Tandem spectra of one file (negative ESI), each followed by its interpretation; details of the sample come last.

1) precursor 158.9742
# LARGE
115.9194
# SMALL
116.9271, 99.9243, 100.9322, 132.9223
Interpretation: Likely inorganic or metal-containing ion. Eluted at 7.0 min. Collision energy 40.

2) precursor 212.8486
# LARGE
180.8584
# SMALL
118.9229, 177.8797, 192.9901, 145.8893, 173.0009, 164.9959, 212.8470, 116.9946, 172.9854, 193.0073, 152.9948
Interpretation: Likely inorganic or metal-containing ion. Eluted at 7.2 min. Collision energy 40.

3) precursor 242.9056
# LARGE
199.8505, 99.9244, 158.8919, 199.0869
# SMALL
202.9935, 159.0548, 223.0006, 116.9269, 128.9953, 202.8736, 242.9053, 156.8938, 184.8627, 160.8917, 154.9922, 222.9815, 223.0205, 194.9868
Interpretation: Likely inorganic or metal-containing ion. The spectrum may be mixed. Eluted at 7.0 min. Collision energy 40.

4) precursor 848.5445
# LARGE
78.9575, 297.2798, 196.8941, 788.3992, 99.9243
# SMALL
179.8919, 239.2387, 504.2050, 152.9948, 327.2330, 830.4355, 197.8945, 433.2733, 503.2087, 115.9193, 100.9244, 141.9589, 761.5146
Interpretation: Ion formula probably C47H79NO10P-. Some main peaks are unassigned, so the spectrum may be mixed. The spectrum may be mixed. Eluted at 7.2 min. Collision energy 40.

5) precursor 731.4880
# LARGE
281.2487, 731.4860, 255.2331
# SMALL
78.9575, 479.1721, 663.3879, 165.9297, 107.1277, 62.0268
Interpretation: Candidate ion formulas, none certain: C39H72O10P- (50% of fragment height). The first would be C39H73O10P as [M-H]-. Assuming C39H72O10P-: main product ions: 281.2487 C18H33O2-, 255.2331 C16H31O2-. Eluted at 7.1 min. Collision energy 40.

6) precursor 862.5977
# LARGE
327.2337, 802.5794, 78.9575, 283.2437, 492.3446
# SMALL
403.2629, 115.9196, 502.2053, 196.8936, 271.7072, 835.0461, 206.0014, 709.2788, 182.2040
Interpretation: A weak lead: PC O-40:7, C48H84NO7P, [M+HCOO]-. Eluted at 7.1 min. Collision energy 40.

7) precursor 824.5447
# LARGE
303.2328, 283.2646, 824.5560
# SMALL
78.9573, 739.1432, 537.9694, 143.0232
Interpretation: Probably PS 39:4, C45H80NO10P, as [M-H]-. This scan alone may not settle the call. Eluted at 7.2 min. Collision energy 40.
Peak formulas, by exact mass: 283.2646 = C18H35O2- | 303.2328 = C20H31O2-

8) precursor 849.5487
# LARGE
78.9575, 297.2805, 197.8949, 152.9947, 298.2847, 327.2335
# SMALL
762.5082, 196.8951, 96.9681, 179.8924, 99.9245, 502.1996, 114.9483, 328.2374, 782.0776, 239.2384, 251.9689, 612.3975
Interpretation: Ion formula probably C47H79NO10P-. What was isolated is the M+1 isotope of that ion. The spectrum may be mixed. Eluted at 7.2 min. Collision energy 40.

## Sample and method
Organism: Mus musculus
Instrument: Thermo Q Exactive Plus Orbitrap
Genotype: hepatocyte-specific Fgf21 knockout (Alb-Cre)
Method: negative ion mode, reversed phase C18
Treatment: transverse aortic constriction
Material: heart
Time: 8 weeks post-surgery
Run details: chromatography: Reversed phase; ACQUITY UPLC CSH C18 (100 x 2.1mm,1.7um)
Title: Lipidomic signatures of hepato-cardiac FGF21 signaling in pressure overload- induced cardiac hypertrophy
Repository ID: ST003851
